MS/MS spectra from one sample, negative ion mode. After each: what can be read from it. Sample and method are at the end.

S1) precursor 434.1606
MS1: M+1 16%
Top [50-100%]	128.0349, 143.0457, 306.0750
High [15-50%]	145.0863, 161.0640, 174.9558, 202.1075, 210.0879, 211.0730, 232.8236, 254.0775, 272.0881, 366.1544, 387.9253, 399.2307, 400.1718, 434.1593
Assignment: Mass differences fit H2S to 400.1718. Ranked ion formulas (unconfirmed): C17H28N3O8S-, score 0.37. Observed at 5.5 min. Energy setting: 35.

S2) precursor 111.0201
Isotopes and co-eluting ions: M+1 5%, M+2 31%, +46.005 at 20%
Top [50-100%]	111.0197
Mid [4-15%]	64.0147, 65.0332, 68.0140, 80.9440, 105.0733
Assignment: The ion is C4H3N2O2-. Observed at 6.0 min. Energy setting: 35.

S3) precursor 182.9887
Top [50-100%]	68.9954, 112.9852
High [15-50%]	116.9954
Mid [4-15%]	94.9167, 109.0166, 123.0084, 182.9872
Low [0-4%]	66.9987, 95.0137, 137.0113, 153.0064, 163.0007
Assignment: Best ion formula, uncertain: C3HF6O2-. This spectrum alone may not be enough to confirm it. (p = 0.77). Observed at 6.7 min. Energy setting: 35.
Peak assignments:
m/z 182.9872 C3HF6O2- (precursor)
m/z 112.9852 C2F3O2- loss of CHF3
m/z 68.9954 CF3-

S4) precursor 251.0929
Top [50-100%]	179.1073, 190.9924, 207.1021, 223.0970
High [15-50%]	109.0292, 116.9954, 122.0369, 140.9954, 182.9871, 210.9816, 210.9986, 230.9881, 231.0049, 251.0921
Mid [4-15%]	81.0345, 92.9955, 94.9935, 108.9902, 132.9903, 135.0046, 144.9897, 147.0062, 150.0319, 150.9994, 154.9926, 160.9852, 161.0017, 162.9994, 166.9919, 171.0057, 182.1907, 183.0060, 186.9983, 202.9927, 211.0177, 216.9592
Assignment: C13H15O5-; most likely C13H16O5 as [M-H]-. No structure assigned. The spectrum may be mixed. Observed at 7.4 min. Energy setting: 35.

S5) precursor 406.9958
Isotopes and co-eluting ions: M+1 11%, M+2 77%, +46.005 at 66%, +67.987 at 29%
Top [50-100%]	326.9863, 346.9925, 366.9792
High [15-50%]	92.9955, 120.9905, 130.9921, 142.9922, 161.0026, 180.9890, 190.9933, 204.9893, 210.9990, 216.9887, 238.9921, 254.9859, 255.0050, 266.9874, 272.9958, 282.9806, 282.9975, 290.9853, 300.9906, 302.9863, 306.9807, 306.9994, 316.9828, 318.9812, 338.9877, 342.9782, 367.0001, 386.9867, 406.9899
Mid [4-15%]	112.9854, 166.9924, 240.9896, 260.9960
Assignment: Mass differences fit HF to 386.9867, CH2O2 + H2O to 342.9782. Observed at 10.4 min. Energy setting: 35.

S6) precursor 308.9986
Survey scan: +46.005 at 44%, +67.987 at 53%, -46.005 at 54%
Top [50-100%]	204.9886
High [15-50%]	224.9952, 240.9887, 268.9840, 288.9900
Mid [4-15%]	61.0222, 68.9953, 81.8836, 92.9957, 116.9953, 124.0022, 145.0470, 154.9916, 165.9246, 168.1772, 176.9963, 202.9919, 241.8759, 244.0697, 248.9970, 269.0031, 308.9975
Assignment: Best ion formula, uncertain: C7H5F7NaO4-. This ion alone may not settle the call. (p = 0.73). Observed at 11.3 min. Energy setting: 35.
Peak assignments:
m/z 308.9975 C7H5F7NaO4- (precursor)
m/z 288.9900 C7H4F6NaO4- loss of HF
m/z 224.9952 C6H3F5NaO2- loss of CH2F2O2

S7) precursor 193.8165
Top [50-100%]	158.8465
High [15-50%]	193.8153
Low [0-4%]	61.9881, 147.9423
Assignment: Reads as inorganic or metal-containing ion. (p = 0.65). Observed at 12.4 min. Energy setting: 35.

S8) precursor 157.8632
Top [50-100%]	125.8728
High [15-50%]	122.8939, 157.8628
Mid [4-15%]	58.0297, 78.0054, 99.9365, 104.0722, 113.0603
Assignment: Unassigned. Observed at 13.2 min. Energy setting: 35.

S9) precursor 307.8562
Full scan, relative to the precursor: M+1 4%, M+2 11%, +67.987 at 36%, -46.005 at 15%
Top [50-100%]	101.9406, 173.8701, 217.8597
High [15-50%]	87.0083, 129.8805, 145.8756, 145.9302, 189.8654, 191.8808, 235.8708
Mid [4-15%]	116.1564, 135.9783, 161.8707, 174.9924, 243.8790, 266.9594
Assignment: Reads as inorganic or metal-containing ion. (p = 0.80). Observed at 13.5 min. Energy setting: 35.

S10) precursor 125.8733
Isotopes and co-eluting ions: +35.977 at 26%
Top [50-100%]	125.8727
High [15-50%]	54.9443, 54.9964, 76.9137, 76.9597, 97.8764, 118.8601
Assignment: Reads as inorganic or metal-containing ion. (p = 0.65). Observed at 13.5 min. Energy setting: 35.

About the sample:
Sample origin: Homo sapiens
Acquired on: Thermo Orbitrap Fusion Lumos Tribrid
Study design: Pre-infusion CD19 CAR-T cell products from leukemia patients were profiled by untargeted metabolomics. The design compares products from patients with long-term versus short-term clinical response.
Sample: material: pre-infusion CD19 CAR-T cells; method: reversed-phase negative mode; clinical group: leukemia; sample source: CAR-T cells; outcome: Long term responders
Data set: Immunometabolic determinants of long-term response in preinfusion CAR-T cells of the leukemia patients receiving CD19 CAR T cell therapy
